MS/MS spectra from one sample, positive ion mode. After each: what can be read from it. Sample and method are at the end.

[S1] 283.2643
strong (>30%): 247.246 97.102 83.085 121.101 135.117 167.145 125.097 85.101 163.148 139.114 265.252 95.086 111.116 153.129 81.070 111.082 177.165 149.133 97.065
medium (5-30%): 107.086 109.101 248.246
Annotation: The ion is C18H35O2+. Possibly formed in the source. Elutes at 7.3 min.
Assigned peaks: m/z 81.070 C6H9+; m/z 83.085 C6H11+; m/z 85.101 C6H13+; m/z 95.086 C7H11+; m/z 97.065 C6H9O+; m/z 97.102 C7H13+; m/z 107.086 C8H11+; m/z 109.101 C8H13+; m/z 121.101 C9H13+; m/z 125.097 C8H13O+; m/z 135.117 C10H15+; m/z 149.133 C11H17+; m/z 265.252 C18H33O+ (H2O lost)

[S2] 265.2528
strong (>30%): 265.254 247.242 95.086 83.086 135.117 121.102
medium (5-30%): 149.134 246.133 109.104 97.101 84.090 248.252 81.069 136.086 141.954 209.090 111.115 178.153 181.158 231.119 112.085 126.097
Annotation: The ion is C18H33O+. Possibly formed in the source. Elutes at 7.3 min.

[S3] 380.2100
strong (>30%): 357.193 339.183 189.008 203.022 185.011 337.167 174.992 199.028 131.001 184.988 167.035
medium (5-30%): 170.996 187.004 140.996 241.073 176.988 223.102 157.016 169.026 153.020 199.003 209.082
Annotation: Reads as metal adduct ion. Elutes at 7.3 min.

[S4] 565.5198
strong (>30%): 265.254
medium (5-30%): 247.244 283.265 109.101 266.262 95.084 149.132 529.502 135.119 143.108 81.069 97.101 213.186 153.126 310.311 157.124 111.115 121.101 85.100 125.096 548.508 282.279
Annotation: The ion is C36H69O4+. This scan alone may not settle the call. Elutes at 7.4 min.

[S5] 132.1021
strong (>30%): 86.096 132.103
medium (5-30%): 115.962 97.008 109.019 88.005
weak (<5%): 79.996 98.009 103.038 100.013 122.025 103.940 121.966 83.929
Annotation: Tentatively Leucine, CC(C)CC(N)C(=O)O or a related isomer (C6H13NO2, [M+H]+). Elutes at 7.4 min.
Assigned peaks: m/z 86.096 C5H12N+ (CH2O2 lost); m/z 132.103 C6H14NO2+ (precursor)
Possible structures for C6H13NO2 [M+H]+ (probability): Leucine, CC(C)CC(N)C(=O)O (51%); Isoleucine, CCC(C)C(N)C(=O)O (7%); other (42%)

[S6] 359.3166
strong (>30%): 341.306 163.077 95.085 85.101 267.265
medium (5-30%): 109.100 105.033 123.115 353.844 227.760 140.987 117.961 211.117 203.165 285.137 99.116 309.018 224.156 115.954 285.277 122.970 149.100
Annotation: The ion is C21H43O4+. Elutes at 7.4 min.

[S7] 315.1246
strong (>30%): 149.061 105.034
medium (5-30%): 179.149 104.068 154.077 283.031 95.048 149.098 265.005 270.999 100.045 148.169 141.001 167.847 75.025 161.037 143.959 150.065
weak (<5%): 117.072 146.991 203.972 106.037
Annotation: Likely Diethylene glycol dibenzoate, O=C(OCCOCCOC(=O)c1ccccc1)c1ccccc1 or a close isomer (C18H18O5, [M+H]+). Elutes at 7.5 min.
Assigned peaks: m/z 95.048 C6H7O+; m/z 105.034 C7H5O+; m/z 149.061 C9H9O2+
Possible structures for C18H18O5 [M+H]+ (probability): Diethylene glycol dibenzoate, O=C(OCCOCCOC(=O)c1ccccc1)c1ccccc1 (44%); other (56%)

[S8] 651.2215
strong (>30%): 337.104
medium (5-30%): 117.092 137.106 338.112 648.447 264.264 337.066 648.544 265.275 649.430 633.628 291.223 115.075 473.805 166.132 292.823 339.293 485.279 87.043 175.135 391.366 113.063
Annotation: Best ion formula, uncertain: C36H36NaO10+. Elutes at 7.7 min.
Assigned peaks: m/z 87.043 C4H7O2+; m/z 115.075 C6H11O2+; m/z 337.104 C18H18NaO5+; m/z 338.112 C18H19NaO5+•

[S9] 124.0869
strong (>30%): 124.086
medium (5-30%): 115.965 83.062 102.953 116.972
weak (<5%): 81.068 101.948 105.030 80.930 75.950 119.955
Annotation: Best ion formula, uncertain: C6H10N3+. Elutes at 7.7 min.

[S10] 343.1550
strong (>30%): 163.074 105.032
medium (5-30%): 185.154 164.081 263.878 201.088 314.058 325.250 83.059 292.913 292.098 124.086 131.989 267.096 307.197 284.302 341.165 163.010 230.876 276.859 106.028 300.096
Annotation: The ion is C20H23O5+. Elutes at 7.8 min.

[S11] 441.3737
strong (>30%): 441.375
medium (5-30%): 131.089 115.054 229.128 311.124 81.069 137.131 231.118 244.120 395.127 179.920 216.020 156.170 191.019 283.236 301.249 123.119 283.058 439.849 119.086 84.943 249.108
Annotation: Best ion formula, uncertain: C30H49O2+. Elutes at 7.8 min.

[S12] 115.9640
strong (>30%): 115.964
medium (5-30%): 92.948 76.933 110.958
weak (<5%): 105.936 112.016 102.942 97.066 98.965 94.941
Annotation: Reads as inorganic or metal-containing ion. Elutes at 7.8 min.

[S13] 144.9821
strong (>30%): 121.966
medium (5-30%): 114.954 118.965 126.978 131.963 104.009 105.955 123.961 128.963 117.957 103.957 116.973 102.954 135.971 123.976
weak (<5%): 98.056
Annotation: Reads as inorganic or metal-containing ion. Elutes at 7.8 min.

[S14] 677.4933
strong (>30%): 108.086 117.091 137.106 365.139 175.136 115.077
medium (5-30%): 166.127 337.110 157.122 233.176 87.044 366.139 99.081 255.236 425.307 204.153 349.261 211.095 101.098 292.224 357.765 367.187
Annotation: Low-mass fragments fit 157.122 C9H17O2+, 99.081 C6H11O+, 87.044 C4H7O2+. No confident formula. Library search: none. Elutes at 7.9 min.

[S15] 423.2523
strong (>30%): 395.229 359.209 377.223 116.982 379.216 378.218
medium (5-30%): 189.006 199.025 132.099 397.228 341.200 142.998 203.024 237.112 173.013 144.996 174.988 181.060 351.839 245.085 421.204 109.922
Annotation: Low-mass fragments fit 142.998 C5H3O5+. No confident formula. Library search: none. Elutes at 7.9 min.

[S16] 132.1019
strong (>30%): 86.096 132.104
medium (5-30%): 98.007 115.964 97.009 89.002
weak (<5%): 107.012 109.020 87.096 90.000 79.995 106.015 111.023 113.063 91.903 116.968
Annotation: Tentatively Leucine, CC(C)CC(N)C(=O)O or a related isomer (C6H13NO2, [M+H]+). Likely class: Carboxylic acids and derivatives. Elutes at 8.0 min.
Assigned peaks: m/z 86.096 C5H12N+ (CH2O2 lost)
Possible structures for C6H13NO2 [M+H]+ (probability): Leucine, CC(C)CC(N)C(=O)O (51%); Isoleucine, CCC(C)C(N)C(=O)O (7%); other (42%)

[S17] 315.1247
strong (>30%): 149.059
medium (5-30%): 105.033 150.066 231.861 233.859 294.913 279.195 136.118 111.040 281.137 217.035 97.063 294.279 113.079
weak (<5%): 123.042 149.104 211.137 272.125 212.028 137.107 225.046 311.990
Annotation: Tentatively Diethylene glycol dibenzoate, O=C(OCCOCCOC(=O)c1ccccc1)c1ccccc1 or a related isomer (C18H18O5, [M+H]+). This scan alone may not settle the call. Elutes at 8.0 min.
Assigned peaks: m/z 105.033 C7H5O+; m/z 149.059 C9H9O2+
Possible structures for C18H18O5 [M+H]+ (probability): Diethylene glycol dibenzoate, O=C(OCCOCCOC(=O)c1ccccc1)c1ccccc1 (35%); other (65%)

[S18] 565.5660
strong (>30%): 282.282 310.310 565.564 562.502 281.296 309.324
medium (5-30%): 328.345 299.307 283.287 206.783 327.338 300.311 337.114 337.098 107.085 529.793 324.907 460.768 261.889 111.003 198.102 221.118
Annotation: The ion is C36H73N2O2+. This scan alone may not settle the call. Elutes at 8.0 min.

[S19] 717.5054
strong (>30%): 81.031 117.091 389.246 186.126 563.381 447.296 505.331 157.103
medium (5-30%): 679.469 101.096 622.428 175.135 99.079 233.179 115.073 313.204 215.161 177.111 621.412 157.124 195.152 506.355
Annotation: Low-mass fragments fit 117.091 C6H13O2+, 101.096 C6H13O+. No confident formula. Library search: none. Elutes at 8.1 min.

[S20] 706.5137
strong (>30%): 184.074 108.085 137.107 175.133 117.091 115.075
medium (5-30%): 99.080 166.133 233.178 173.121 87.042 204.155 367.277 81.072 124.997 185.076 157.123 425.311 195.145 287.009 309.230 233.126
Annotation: Low-mass fragments fit 157.123 C9H17O2+, 137.107 C8H13N2+, 117.091 C6H13O2+, 115.075 C6H11O2+. No confident formula. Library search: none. Elutes at 8.1 min.

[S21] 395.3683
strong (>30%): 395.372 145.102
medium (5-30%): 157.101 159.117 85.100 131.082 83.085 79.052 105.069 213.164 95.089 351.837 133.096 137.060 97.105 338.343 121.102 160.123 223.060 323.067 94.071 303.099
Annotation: Low-mass fragments fit 159.117 C12H15+, 157.101 C12H13+, 145.102 C11H13+. No confident formula. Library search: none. Elutes at 8.1 min.

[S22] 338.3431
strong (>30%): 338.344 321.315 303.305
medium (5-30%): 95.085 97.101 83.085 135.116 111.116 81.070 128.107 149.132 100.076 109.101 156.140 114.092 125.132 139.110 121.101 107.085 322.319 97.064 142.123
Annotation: Tentatively the lipid FA 22:1 amide (C22H43NO, [M+H]+). Elutes at 8.1 min.
Assigned peaks: m/z 81.070 C6H9+; m/z 83.085 C6H11+; m/z 95.085 C7H11+; m/z 97.064 C6H9O+; m/z 97.101 C7H13+; m/z 100.076 C5H10NO+; m/z 107.085 C8H11+; m/z 109.101 C8H13+; m/z 111.116 C8H15+; m/z 114.092 C6H12NO+; m/z 121.101 C9H13+; m/z 125.132 C9H17+; m/z 128.107 C7H14NO+; m/z 135.116 C10H15+; m/z 142.123 C8H16NO+; m/z 149.132 C11H17+; m/z 303.305 C22H39+ (H2O + NH3 lost); m/z 321.315 C22H41O+ (NH3 lost); m/z 338.344 C22H44NO+ (precursor)

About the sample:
Organism or sample type: Homo sapiens
Instrument: maXis
Sample: cesarean delivery: No; treatment: antibiotic use: <6 months; extract: 90% ethanol; clinical group: rotavirus vaccine non-responder; material: stool
Study: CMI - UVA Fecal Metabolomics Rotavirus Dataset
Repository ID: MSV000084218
